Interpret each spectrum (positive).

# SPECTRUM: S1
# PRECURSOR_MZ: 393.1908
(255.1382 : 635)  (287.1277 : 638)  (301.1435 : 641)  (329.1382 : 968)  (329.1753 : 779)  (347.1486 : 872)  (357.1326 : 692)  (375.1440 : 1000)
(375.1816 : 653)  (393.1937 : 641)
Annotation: C21H29O7+; most likely C21H28O7 as [M+H]+. No structure assigned. (p = 0.88). Eluted at 354 s.
Peak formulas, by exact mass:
393.1937 = C21H29O7+ precursor
375.1816 = C21H27O6+ (H2O lost)
347.1486 = C19H23O6+ (C2H6O lost)
329.1753 = C20H25O4+ (CH2O2 + H2O lost)
329.1382 = C19H21O5+ (C2H8O2 lost)
301.1435 = C18H21O4+ (C3H8O3 lost)
287.1277 = C17H19O4+
255.1382 = C17H19O2+

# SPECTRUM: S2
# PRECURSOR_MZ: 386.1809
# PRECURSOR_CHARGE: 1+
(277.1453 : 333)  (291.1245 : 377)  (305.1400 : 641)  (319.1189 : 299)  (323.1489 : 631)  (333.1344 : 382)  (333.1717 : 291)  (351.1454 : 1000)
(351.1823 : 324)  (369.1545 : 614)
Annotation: C18H28NO8+; most likely C18H24O8 as [M+NH4]+. No structure assigned. Eluted at 362 s.

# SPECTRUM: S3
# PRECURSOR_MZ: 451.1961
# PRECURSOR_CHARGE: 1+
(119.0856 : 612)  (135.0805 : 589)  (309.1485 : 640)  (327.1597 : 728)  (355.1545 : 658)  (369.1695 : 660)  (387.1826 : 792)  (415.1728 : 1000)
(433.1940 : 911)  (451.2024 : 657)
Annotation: Ion formula probably C23H31O9+. (p = 0.54). Eluted at 362 s.
Peak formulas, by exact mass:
369.1695 = C22H25O5+ (CH6O4 lost)
355.1545 = C21H23O5+ (C2H8O4 lost)
327.1597 = C20H23O4+
309.1485 = C20H21O3+
135.0805 = C9H11O+
119.0856 = C9H11+

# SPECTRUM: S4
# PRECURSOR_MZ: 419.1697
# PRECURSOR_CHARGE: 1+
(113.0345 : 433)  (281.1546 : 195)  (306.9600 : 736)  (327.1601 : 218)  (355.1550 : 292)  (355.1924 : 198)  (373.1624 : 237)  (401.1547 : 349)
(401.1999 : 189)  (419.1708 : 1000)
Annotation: Likely metal adduct ion. (p = 0.57). Eluted at 365 s.

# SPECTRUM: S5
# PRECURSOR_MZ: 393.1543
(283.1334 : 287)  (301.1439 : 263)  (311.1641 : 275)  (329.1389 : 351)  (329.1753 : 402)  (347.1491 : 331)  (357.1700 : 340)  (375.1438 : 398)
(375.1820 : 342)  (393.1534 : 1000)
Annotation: The ion is C20H25O8+. (p = 1.00). Eluted at 366 s.
Peak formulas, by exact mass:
393.1534 = C20H25O8+ precursor
375.1438 = C20H23O7+ (H2O lost)
347.1491 = C19H23O6+ (CH2O2 lost)
329.1389 = C19H21O5+ (CH2O2 + H2O lost)
301.1439 = C18H21O4+ (C2H4O4 lost)
283.1334 = C18H19O3+

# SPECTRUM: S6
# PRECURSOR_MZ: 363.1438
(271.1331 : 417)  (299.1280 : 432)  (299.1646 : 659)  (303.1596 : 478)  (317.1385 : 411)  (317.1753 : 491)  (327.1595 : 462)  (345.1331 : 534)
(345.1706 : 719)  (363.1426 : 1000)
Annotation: C19H23O7+; most likely C19H22O7 as [M+H]+. No structure assigned. (p = 0.89). Eluted at 370 s.
Peak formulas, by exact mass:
363.1426 = C19H23O7+ precursor
345.1331 = C19H21O6+ (H2O lost)
317.1385 = C18H21O5+ (CH2O2 lost)
299.1280 = C18H19O4+ (CH2O2 + H2O lost)
271.1331 = C17H19O3+ (C2H4O4 lost)

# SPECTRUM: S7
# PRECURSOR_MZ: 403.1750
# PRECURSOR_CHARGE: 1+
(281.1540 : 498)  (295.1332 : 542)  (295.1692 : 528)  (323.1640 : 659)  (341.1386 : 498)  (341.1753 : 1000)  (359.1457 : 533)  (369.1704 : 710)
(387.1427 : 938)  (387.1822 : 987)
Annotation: Likely metal adduct ion. (p = 0.76). Eluted at 370 s.

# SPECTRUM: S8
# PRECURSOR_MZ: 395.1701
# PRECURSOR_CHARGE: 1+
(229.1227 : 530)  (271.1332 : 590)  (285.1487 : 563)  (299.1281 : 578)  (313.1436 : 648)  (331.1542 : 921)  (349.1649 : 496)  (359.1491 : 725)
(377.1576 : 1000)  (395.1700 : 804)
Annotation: C20H27O8+; most likely C20H26O8 as [M+H]+. No structure assigned. (p = 0.87). Eluted at 378 s.
Peak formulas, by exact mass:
395.1700 = C20H27O8+ precursor
359.1491 = C20H23O6+ (2 H2O lost)
349.1649 = C19H25O6+ (CH2O2 lost)
331.1542 = C19H23O5+ (CH2O2 + H2O lost)
313.1436 = C19H21O4+ (CH6O4 lost)
299.1281 = C18H19O4+ (C2H8O4 lost)
285.1487 = C18H21O3+
271.1332 = C17H19O3+
229.1227 = C15H17O2+

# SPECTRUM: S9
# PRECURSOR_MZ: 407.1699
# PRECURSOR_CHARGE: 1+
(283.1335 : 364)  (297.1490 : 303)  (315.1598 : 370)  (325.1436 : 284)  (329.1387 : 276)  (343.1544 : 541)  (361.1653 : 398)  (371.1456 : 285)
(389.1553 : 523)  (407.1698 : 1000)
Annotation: C21H27O8+; most likely C21H26O8 as [M+H]+. No structure assigned. (p = 0.83). Eluted at 380 s.
Peak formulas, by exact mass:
407.1698 = C21H27O8+ precursor
361.1653 = C20H25O6+ (CH2O2 lost)
343.1544 = C20H23O5+ (CH2O2 + H2O lost)
329.1387 = C19H21O5+ (C2H6O3 lost)
325.1436 = C20H21O4+ (CH6O4 lost)
315.1598 = C19H23O4+ (C2H4O4 lost)
297.1490 = C19H21O3+
283.1335 = C18H19O3+

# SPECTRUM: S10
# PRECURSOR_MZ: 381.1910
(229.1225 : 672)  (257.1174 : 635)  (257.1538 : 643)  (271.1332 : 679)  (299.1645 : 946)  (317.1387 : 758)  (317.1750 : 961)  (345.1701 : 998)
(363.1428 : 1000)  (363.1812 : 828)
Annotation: C20H29O7+; most likely C20H28O7 as [M+H]+. No structure assigned. (p = 0.89). Eluted at 382 s.
Peak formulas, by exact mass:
363.1812 = C20H27O6+ (H2O lost)
345.1701 = C20H25O5+ (2 H2O lost)
317.1750 = C19H25O4+ (CH2O2 + H2O lost)
317.1387 = C18H21O5+ (C2H8O2 lost)
299.1645 = C19H23O3+ (CH6O4 lost)
271.1332 = C17H19O3+
257.1538 = C17H21O2+
229.1225 = C15H17O2+

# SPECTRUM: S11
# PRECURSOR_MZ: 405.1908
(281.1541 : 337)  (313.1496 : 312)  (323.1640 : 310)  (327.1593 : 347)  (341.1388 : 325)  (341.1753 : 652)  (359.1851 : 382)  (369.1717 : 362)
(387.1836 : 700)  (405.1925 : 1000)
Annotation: C22H29O7+; most likely C22H28O7 as [M+H]+. No structure assigned. (p = 0.84). Eluted at 384 s.
Peak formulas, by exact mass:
405.1925 = C22H29O7+ precursor
359.1851 = C21H27O5+ (CH2O2 lost)
341.1753 = C21H25O4+ (CH2O2 + H2O lost)
341.1388 = C20H21O5+ (C2H8O2 lost)
327.1593 = C20H23O4+ (C2H6O3 lost)
323.1640 = C21H23O3+ (CH6O4 lost)
281.1541 = C19H21O2+

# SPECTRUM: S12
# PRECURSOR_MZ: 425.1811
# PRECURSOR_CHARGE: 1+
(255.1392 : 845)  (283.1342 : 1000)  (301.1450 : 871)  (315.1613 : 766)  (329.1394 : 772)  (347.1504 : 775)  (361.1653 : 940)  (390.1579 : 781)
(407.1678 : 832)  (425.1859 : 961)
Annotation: C21H29O9+; most likely C21H28O9 as [M+H]+. No structure assigned. (p = 0.90). Eluted at 386 s.
Peak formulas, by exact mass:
425.1859 = C21H29O9+ precursor
361.1653 = C20H25O6+ (CH2O2 + H2O lost)
329.1394 = C19H21O5+ (C2H8O4 lost)

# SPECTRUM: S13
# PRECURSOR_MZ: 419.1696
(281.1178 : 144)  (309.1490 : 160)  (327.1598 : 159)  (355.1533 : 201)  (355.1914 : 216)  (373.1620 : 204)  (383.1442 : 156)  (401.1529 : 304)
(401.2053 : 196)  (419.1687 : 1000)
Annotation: The ion is C22H27O8+. (p = 0.93). Eluted at 386 s.
Peak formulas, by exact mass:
419.1687 = C22H27O8+ precursor
355.1533 = C21H23O5+ (CH2O2 + H2O lost)
327.1598 = C20H23O4+ (C2H4O4 lost)
309.1490 = C20H21O3+
281.1178 = C18H17O3+

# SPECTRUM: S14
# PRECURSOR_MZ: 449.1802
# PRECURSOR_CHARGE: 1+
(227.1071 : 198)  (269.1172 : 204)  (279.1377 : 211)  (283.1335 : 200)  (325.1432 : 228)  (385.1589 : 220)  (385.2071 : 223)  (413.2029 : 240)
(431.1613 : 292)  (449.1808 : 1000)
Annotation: C23H29O9+; most likely C23H28O9 as [M+H]+. No structure assigned. This scan alone may not settle the call. (p = 0.77). Eluted at 387 s.
Peak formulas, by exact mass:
449.1808 = C23H29O9+ precursor
325.1432 = C20H21O4+
283.1335 = C18H19O3+
279.1377 = C19H19O2+
269.1172 = C17H17O3+
227.1071 = C15H15O2+

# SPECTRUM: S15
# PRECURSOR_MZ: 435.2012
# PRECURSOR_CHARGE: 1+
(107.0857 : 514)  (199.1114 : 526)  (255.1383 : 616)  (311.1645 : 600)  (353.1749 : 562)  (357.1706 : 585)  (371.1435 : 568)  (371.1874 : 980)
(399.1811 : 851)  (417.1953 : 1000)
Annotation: C23H31O8+; most likely C23H30O8 as [M+H]+. No structure assigned. (p = 0.83). Eluted at 398 s.
Peak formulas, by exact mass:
399.1811 = C23H27O6+ (2 H2O lost)
357.1706 = C21H25O5+ (C2H6O3 lost)
353.1749 = C22H25O4+ (CH6O4 lost)
311.1645 = C20H23O3+
255.1383 = C17H19O2+
199.1114 = C14H15O+
107.0857 = C8H11+

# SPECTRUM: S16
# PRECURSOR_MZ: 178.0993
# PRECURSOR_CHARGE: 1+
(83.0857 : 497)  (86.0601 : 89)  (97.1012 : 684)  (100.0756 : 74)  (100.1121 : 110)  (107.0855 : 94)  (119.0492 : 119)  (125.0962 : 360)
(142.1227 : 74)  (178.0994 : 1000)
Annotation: [M+H]+ of C8H16ClNO; best candidate, uncertain: 8-chlorooctanamide, NC(=O)CCCCCCCCl. Likely class: Fatty Acyls. (p = 0.64). Eluted at 399 s.
Peak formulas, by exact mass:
178.0994 = C8H17ClNO+ precursor
142.1227 = C8H16NO+ (HCl lost)
100.1121 = C6H14N+ (C2H3ClO lost)
100.0756 = C5H10NO+ (C3H7Cl lost)
97.1012 = C7H13+ (CH4ClNO lost)
86.0601 = C4H8NO+ (C4H9Cl lost)
83.0857 = C6H11+ (C2H6ClNO lost)
Candidates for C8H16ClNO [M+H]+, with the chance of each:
8-chlorooctanamide, NC(=O)CCCCCCCCl, p=0.64
something else, p=0.36

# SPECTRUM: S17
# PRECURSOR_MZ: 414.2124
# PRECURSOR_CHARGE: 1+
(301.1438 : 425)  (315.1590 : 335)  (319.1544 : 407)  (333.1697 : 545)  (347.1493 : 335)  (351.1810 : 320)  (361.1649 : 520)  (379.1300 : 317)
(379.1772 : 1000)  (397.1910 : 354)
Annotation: C20H32NO8+; most likely C20H28O8 as [M+NH4]+. No structure assigned. (p = 0.96). Eluted at 401 s.
Peak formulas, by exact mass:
361.1649 = C20H25O6+ (2 H2O + NH3 lost)
351.1810 = C19H27O6+ (CH5NO2 lost)
347.1493 = C19H23O6+ (CH9NO2 lost)
333.1697 = C19H25O5+ (CH7NO3 lost)
319.1544 = C18H23O5+ (C2H9NO3 lost)
315.1590 = C19H23O4+ (CH9NO4 lost)
301.1438 = C18H21O4+

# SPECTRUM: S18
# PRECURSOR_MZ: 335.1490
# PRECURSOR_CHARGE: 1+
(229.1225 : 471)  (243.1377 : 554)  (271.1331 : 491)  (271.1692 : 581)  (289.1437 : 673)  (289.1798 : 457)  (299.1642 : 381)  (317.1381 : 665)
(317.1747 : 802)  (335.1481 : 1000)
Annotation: C18H23O6+; most likely C18H22O6 as [M+H]+. No structure assigned. (p = 0.74). Eluted at 407 s.
Peak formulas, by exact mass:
335.1481 = C18H23O6+ precursor
317.1381 = C18H21O5+ (H2O lost)
289.1437 = C17H21O4+ (CH2O2 lost)
271.1331 = C17H19O3+ (CH2O2 + H2O lost)
243.1377 = C16H19O2+ (C2H4O4 lost)
229.1225 = C15H17O2+

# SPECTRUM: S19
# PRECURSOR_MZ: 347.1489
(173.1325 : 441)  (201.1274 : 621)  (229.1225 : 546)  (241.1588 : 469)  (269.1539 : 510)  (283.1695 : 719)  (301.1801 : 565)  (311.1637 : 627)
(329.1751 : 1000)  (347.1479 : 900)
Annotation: C19H23O6+; most likely C19H22O6 as [M+H]+. No structure assigned. (p = 0.91). Eluted at 409 s.
Peak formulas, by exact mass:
347.1479 = C19H23O6+ precursor
269.1539 = C18H21O2+ (CH2O4 lost)
241.1588 = C17H21O+
229.1225 = C15H17O2+
201.1274 = C14H17O+
173.1325 = C13H17+

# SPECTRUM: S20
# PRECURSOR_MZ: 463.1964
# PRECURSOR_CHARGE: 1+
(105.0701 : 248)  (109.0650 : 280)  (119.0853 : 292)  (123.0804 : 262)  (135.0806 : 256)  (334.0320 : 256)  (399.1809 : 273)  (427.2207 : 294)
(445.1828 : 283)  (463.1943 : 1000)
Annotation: Ion formula probably C24H31O9+. (p = 0.84). Eluted at 414 s.
Peak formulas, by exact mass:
463.1943 = C24H31O9+ precursor
399.1809 = C23H27O6+ (CH2O2 + H2O lost)
135.0806 = C9H11O+
123.0804 = C8H11O+
119.0853 = C9H11+
109.0650 = C7H9O+
105.0701 = C8H9+

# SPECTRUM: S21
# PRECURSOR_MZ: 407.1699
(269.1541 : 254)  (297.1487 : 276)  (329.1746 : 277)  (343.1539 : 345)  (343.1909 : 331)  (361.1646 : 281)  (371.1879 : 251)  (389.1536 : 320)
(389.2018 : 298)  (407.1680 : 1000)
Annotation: C21H27O8+; most likely C21H26O8 as [M+H]+. No structure assigned. (p = 0.83). Eluted at 415 s.
Peak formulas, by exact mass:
407.1680 = C21H27O8+ precursor
361.1646 = C20H25O6+ (CH2O2 lost)
343.1539 = C20H23O5+ (CH2O2 + H2O lost)
329.1746 = C20H25O4+ (CH2O4 lost)
297.1487 = C19H21O3+
269.1541 = C18H21O2+

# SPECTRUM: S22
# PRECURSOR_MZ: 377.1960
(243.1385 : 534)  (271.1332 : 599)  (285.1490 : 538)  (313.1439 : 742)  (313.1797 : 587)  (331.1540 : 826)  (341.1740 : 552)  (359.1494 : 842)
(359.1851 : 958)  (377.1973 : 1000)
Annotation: C21H29O6+; most likely C21H28O6 as [M+H]+. No structure assigned. (p = 0.89). Eluted at 418 s.
Peak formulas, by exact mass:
377.1973 = C21H29O6+ precursor
359.1851 = C21H27O5+ (H2O lost)
341.1740 = C21H25O4+ (2 H2O lost)
331.1540 = C19H23O5+ (C2H6O lost)
313.1797 = C20H25O3+ (CH2O2 + H2O lost)
313.1439 = C19H21O4+ (C2H8O2 lost)
285.1490 = C18H21O3+ (C3H8O3 lost)
271.1332 = C17H19O3+
243.1385 = C16H19O2+

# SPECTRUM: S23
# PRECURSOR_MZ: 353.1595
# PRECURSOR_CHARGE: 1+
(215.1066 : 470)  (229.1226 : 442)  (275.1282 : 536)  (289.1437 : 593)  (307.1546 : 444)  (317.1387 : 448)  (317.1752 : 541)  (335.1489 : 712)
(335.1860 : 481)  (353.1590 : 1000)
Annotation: C18H25O7+; most likely C18H24O7 as [M+H]+. No structure assigned. (p = 0.88). Eluted at 422 s.
Peak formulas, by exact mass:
353.1590 = C18H25O7+ precursor
335.1489 = C18H23O6+ (H2O lost)
317.1387 = C18H21O5+ (2 H2O lost)
307.1546 = C17H23O5+ (CH2O2 lost)
289.1437 = C17H21O4+ (CH2O2 + H2O lost)
275.1282 = C16H19O4+ (C2H6O3 lost)
229.1226 = C15H17O2+
215.1066 = C14H15O2+

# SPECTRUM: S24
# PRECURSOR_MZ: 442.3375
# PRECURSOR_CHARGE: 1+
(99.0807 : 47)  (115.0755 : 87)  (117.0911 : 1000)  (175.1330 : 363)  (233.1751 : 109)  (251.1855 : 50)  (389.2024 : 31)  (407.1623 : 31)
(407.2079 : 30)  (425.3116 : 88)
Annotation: Likely PPG (7), CC(O)COC(C)COC(C)COC(C)COC(C)COC(C)COC(C)CO (C21H44O8, [M+NH4]+). Likely class: Organooxygen compounds. (p = 0.73). Eluted at 424 s.
Peak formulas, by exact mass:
425.3116 = C21H45O8+ (NH3 lost)
251.1855 = C12H27O5+
233.1751 = C12H25O4+
175.1330 = C9H19O3+
117.0911 = C6H13O2+
115.0755 = C6H11O2+
99.0807 = C6H11O+
Candidates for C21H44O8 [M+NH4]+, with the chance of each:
PPG (7), CC(O)COC(C)COC(C)COC(C)COC(C)COC(C)COC(C)CO, p=0.73
CC(O)COCC(C)OCC(C)OCC(C)OCC(C)OCC(C)OCC(C)O, p=0.04
something else, p=0.23

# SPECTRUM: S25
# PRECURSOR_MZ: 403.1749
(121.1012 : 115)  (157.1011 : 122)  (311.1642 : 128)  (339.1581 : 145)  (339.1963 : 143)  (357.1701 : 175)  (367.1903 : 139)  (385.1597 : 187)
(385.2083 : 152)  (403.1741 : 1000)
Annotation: Ion formula probably C22H27O7+. This scan alone may not settle the call. (p = 0.88). Eluted at 427 s.
Peak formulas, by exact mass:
403.1741 = C22H27O7+ precursor
357.1701 = C21H25O5+ (CH2O2 lost)
311.1642 = C20H23O3+ (C2H4O4 lost)
157.1011 = C12H13+
121.1012 = C9H13+

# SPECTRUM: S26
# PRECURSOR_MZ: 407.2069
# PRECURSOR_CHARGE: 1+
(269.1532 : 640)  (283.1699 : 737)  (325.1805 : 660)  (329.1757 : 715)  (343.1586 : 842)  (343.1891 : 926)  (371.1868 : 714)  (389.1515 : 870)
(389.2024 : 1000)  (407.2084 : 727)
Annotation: C22H31O7+; most likely C22H30O7 as [M+H]+. No structure assigned. (p = 0.82). Eluted at 432 s.
Peak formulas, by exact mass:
407.2084 = C22H31O7+ precursor
371.1868 = C22H27O5+ (2 H2O lost)
329.1757 = C20H25O4+ (C2H6O3 lost)
325.1805 = C21H25O3+ (CH6O4 lost)
283.1699 = C19H23O2+
269.1532 = C18H21O2+

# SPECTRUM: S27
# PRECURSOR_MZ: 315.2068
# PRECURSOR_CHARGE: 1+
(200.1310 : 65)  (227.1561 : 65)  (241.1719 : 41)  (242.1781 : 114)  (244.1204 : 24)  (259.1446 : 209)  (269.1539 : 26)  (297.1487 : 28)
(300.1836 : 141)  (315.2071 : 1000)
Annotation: Ion formula probably C19H27N2O2+. (p = 0.52). Eluted at 437 s.
Peak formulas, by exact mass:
315.2071 = C19H27N2O2+ precursor
300.1836 = C18H24N2O2+•
269.1539 = C18H21O2+ (CH6N2 lost)
259.1446 = C15H19N2O2+ (C4H8 lost)
244.1204 = C14H16N2O2+•
242.1781 = C16H22N2+•
200.1310 = C13H16N2+•

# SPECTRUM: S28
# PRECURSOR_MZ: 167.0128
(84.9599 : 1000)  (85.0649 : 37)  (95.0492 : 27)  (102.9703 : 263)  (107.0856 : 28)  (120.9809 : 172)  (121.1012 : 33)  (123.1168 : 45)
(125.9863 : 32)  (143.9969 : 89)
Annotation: Likely inorganic or metal-containing ion. (p = 0.80). Eluted at 443 s.

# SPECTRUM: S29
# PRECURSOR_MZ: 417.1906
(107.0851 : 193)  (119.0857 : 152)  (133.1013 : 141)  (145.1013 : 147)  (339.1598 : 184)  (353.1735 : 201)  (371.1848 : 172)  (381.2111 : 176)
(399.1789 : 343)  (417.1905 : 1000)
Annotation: C23H29O7+; most likely C23H28O7 as [M+H]+. No structure assigned. (p = 0.71). Eluted at 449 s.
Peak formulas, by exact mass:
417.1905 = C23H29O7+ precursor
371.1848 = C22H27O5+ (CH2O2 lost)
339.1598 = C21H23O4+ (C2H6O3 lost)
145.1013 = C11H13+
133.1013 = C10H13+
119.0857 = C9H11+
107.0851 = C8H11+

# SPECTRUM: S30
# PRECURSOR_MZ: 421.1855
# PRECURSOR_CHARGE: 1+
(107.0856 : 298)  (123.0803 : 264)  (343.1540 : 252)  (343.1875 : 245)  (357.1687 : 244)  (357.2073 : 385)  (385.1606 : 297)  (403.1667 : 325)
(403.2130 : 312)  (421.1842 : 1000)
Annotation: C22H29O8+; most likely C22H28O8 as [M+H]+. No structure assigned. (p = 0.83). Eluted at 451 s.
Peak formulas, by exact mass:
421.1842 = C22H29O8+ precursor
343.1540 = C20H23O5+ (C2H6O3 lost)
123.0803 = C8H11O+
107.0856 = C8H11+

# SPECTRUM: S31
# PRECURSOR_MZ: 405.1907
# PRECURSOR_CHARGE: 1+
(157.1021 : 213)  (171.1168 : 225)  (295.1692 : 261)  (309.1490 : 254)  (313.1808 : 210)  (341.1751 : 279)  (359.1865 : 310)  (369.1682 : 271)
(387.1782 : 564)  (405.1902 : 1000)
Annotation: C22H29O7+; most likely C22H28O7 as [M+H]+. No structure assigned. (p = 0.85). Eluted at 452 s.
Peak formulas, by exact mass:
405.1902 = C22H29O7+ precursor
359.1865 = C21H27O5+ (CH2O2 lost)
341.1751 = C21H25O4+ (CH2O2 + H2O lost)
313.1808 = C20H25O3+ (C2H4O4 lost)
309.1490 = C20H21O3+ (C2H8O4 lost)
295.1692 = C20H23O2+
171.1168 = C13H15+
157.1021 = C12H13+

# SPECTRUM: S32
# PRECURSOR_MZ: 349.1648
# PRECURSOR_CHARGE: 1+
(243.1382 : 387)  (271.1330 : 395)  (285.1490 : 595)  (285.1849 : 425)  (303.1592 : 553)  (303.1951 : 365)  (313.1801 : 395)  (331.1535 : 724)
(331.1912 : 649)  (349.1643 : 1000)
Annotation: C19H25O6+; most likely C19H24O6 as [M+H]+. No structure assigned. (p = 0.88). Eluted at 453 s.
Peak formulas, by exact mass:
349.1643 = C19H25O6+ precursor
331.1535 = C19H23O5+ (H2O lost)
303.1592 = C18H23O4+ (CH2O2 lost)
285.1490 = C18H21O3+ (CH2O2 + H2O lost)
271.1330 = C17H19O3+ (C2H6O3 lost)
243.1382 = C16H19O2+

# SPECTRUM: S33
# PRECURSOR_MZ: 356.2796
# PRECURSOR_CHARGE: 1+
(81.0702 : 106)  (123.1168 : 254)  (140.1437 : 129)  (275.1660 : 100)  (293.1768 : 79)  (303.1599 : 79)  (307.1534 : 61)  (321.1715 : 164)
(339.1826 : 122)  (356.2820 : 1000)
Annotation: Low-mass fragments fit 140.1437 C9H18N+, 123.1168 C9H15+, 81.0702 C6H9+. Eluted at 462 s.

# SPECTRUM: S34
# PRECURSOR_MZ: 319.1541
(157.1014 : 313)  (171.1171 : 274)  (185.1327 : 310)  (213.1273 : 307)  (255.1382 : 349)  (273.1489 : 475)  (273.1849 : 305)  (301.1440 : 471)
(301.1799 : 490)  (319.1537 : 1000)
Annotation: The ion is C18H23O5+. (p = 1.00). Eluted at 462 s.
Peak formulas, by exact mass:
319.1537 = C18H23O5+ precursor
301.1440 = C18H21O4+ (H2O lost)
273.1489 = C17H21O3+ (CH2O2 lost)
255.1382 = C17H19O2+ (CH2O2 + H2O lost)
213.1273 = C15H17O+
185.1327 = C14H17+
171.1171 = C13H15+
157.1014 = C12H13+

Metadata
Source given for the study: environmental samples
MS platform: Q Exactive
Material: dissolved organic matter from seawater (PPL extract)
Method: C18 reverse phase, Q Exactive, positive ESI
Extract: solid phase extraction (PPL), methanol
Study: Lab ETNP 2017 and 2018
